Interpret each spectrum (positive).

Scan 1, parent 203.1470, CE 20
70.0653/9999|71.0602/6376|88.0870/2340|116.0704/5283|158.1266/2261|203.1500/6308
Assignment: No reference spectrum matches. No confident formula. Neutral losses: CH3NO to 158.1266. Retention time: 859 s.

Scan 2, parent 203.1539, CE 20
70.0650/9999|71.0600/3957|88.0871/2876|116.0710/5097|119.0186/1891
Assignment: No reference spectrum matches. No confident formula. Low-mass fragments fit 71.0600 C3H7N2+, 70.0650 C4H8N+. Often a marker: 70.0650 (proline immonium); isomers are possible. Retention time: 861 s.

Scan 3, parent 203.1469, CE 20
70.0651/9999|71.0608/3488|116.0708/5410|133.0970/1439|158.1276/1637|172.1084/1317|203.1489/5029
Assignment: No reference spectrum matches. No confident formula. Low-mass fragments fit 158.1276 C7H16N3O+. Retention time: 862 s.

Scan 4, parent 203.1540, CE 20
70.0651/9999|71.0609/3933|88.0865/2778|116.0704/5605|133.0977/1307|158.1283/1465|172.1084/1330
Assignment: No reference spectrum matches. No confident formula. Low-mass fragments fit 71.0609 C3H7N2+, 70.0651 C4H8N+. Often a marker: 70.0651 (proline immonium); isomers are possible. Retention time: 863 s.

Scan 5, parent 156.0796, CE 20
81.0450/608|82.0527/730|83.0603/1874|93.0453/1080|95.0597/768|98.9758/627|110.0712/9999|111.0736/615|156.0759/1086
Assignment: Tentatively histidine, NC(Cc1c[nH]cn1)C(=O)O or a related isomer (C6H9N3O2, [M+H]+). Class: Carboxylic acids and derivatives. Confidence 0.60. Retention time: 872 s.
Ranked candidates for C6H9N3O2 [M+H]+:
- histidine, NC(Cc1c[nH]cn1)C(=O)O (0.30)
- 3-Imidazolyl-alanine, NC(Cc1ncc[nH]1)C(=O)O (0.04)
- something else (0.66)

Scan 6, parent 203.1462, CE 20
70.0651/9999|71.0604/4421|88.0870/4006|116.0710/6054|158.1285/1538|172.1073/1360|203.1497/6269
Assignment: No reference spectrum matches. No confident formula. Retention time: 872 s.

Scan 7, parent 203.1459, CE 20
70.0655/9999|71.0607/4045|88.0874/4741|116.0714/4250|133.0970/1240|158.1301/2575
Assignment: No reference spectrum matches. No confident formula. Retention time: 875 s.

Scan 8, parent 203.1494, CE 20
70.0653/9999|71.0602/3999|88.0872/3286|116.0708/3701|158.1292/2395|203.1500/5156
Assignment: Tentatively Symmetric dimethylarginine, CN=C(NC)NCCCC(N)C(=O)O or a related isomer (C8H18N4O2, [M+H]+). Confidence 0.64. Retention time: 876 s.
Ranked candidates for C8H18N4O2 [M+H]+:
- Symmetric dimethylarginine, CN=C(NC)NCCCC(N)C(=O)O (0.44)
- C[N+](C)=C(N)NCCCC(N)C(=O)[O-] (0.05)
- something else (0.51)

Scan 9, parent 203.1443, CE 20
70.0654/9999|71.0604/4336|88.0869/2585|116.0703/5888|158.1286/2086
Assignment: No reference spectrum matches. No confident formula. Retention time: 877 s.

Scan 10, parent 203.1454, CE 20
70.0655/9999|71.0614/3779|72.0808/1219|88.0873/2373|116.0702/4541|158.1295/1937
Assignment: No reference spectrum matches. No confident formula. Retention time: 878 s.

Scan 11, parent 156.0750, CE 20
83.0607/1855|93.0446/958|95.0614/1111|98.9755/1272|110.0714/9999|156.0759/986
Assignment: [M+H]+ of C6H9N3O2; best candidate, uncertain: histidine, NC(Cc1c[nH]cn1)C(=O)O. Confidence 0.69. Retention time: 905 s.
Ranked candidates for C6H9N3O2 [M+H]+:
- histidine, NC(Cc1c[nH]cn1)C(=O)O (0.69)
- something else (0.31)

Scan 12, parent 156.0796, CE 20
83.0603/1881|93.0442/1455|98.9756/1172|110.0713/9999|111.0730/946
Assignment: Tentatively histidine, NC(Cc1c[nH]cn1)C(=O)O or a related isomer (C6H9N3O2, [M+H]+). Confidence 0.59. Retention time: 907 s.
Ranked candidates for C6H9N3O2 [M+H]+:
- histidine, NC(Cc1c[nH]cn1)C(=O)O (0.29)
- 3-Imidazolyl-alanine, NC(Cc1ncc[nH]1)C(=O)O (0.04)
- something else (0.67)

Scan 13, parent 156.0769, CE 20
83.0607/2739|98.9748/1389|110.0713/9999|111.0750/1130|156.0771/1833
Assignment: [M+H]+ of C6H9N3O2; best candidate, uncertain: histidine, NC(Cc1c[nH]cn1)C(=O)O. Confidence 0.69. Retention time: 912 s.
Ranked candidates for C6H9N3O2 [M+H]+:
- histidine, NC(Cc1c[nH]cn1)C(=O)O (0.69)
- something else (0.31)

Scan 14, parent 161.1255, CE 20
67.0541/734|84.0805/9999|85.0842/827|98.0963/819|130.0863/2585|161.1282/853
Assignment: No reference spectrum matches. No confident formula. Retention time: 924 s.

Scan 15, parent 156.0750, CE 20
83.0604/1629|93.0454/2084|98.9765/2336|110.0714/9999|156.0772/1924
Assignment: [M+H]+ of C6H9N3O2; best candidate, uncertain: histidine, NC(Cc1c[nH]cn1)C(=O)O. Confidence 0.69. Retention time: 934 s.
Ranked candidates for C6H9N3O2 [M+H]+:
- histidine, NC(Cc1c[nH]cn1)C(=O)O (0.69)
- something else (0.31)

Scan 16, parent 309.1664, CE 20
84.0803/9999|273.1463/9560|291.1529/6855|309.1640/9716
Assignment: Composition C12H25N2O7+; not identified further. This scan alone may not settle the call. Confidence 0.98. Retention time: 939 s.
Ranked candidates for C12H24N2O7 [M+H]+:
- fructosyl-lysine, NC(CCCCNCC(=O)C(O)C(O)C(O)CO)C(=O)O (0.27)
- something else (0.73)

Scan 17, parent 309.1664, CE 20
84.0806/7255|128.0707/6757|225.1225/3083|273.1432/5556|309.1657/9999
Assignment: Tentatively fructosyl-lysine, NC(CCCCNCC(=O)C(O)C(O)C(O)CO)C(=O)O or a related isomer (C12H24N2O7, [M+H]+). Confidence 0.56. Retention time: 942 s.
Ranked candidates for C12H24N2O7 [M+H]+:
- fructosyl-lysine, NC(CCCCNCC(=O)C(O)C(O)C(O)CO)C(=O)O (0.37)
- NCCCCC(NCC1(O)OCC(O)C(O)C1O)C(=O)O (0.04)
- NC(CCCCNCC1(O)OCC(O)C(O)C1O)C(=O)O (0.03)
- something else (0.56)

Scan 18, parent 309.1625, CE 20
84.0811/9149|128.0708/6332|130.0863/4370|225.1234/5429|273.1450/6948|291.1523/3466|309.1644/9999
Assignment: Composition C12H25N2O7+; not identified further. This scan alone may not settle the call. Confidence 0.98. Retention time: 943 s.
Ranked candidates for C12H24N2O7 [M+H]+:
- fructosyl-lysine, NC(CCCCNCC(=O)C(O)C(O)C(O)CO)C(=O)O (0.27)
- something else (0.73)

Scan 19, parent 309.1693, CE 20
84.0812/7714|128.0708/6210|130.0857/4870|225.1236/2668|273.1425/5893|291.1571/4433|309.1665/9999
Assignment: [M+H]+ of C12H24N2O7; best candidate, uncertain: fructosyl-lysine, NC(CCCCNCC(=O)C(O)C(O)C(O)CO)C(=O)O. Confidence 0.69. Retention time: 947 s.
Ranked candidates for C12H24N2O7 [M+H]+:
- fructosyl-lysine, NC(CCCCNCC(=O)C(O)C(O)C(O)CO)C(=O)O (0.69)
- something else (0.31)

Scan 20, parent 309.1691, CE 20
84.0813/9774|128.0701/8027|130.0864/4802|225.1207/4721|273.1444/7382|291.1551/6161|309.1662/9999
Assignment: [M+H]+ of C12H24N2O7; best candidate, uncertain: fructosyl-lysine, NC(CCCCNCC(=O)C(O)C(O)C(O)CO)C(=O)O. Confidence 0.64. Retention time: 951 s.
Ranked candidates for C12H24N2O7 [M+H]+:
- fructosyl-lysine, NC(CCCCNCC(=O)C(O)C(O)C(O)CO)C(=O)O (0.64)
- NC(CCCCNC(C=O)C(O)C(O)C(O)CO)C(=O)O (0.04)
- NC(CCCCNCC1(O)OCC(O)C(O)C1O)C(=O)O (0.03)
- NCCCCC(NCC(=O)C(O)C(O)C(O)CO)C(=O)O (0.03)
- something else (0.26)

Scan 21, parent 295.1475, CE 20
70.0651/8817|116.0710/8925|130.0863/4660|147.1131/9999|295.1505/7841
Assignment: Likely formula C11H22N2O7 ([M+H]+, ion C11H23N2O7+). This scan alone may not settle the call. Confidence 0.87. Retention time: 958 s.

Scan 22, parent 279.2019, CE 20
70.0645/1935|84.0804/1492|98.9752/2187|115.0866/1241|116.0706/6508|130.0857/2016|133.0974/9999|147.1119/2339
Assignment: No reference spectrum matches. Formula candidates: C11H27N4O4+ (score 0.36, explains 89%). Low-mass fragments fit 116.0706 C5H10NO2+, 115.0866 C5H11N2O+, 84.0804 C5H10N+, 70.0645 C4H8N+. Often a marker: 70.0645 (proline immonium); isomers are possible. Retention time: 986 s.

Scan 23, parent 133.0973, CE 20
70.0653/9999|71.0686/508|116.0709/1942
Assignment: [M+H]+ of C5H12N2O2; best candidate, uncertain: Ornithine, NCCCC(N)C(=O)O. Confidence 0.67. Retention time: 987 s.
Ranked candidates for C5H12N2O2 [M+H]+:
- Ornithine, NCCCC(N)C(=O)O (0.67)
- something else (0.33)

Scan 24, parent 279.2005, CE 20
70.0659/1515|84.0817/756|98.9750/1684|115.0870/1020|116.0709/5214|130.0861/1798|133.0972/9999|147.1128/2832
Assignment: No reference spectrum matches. Formula candidates: C11H27N4O4+ (score 0.09, explains 90%). Low-mass fragments fit 116.0709 C5H10NO2+, 115.0870 C5H11N2O+, 84.0817 C5H10N+, 70.0659 C4H8N+. Often a marker: 70.0659 (proline immonium); isomers are possible. Retention time: 989 s.

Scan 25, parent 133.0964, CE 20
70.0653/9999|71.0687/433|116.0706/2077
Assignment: [M+H]+ of C5H12N2O2, probably Ornithine, NCCCC(N)C(=O)O. Confidence 0.83. Retention time: 991 s.
Ranked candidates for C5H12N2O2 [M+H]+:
- Ornithine, NCCCC(N)C(=O)O (0.83)
- something else (0.17)

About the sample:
Sample origin: Homo sapiens
Acquired on: Bruker Impact II QqTOF
Clinical group: compensated NAFLD-related cirrhosis
Method: HILIC; SeQuant ZIC-pHILIC Column; Bruker Impact II QqTOF
Material: serum
Sample: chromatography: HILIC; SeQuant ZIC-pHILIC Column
Project: Cirrhosis-related metabolomics study
Repository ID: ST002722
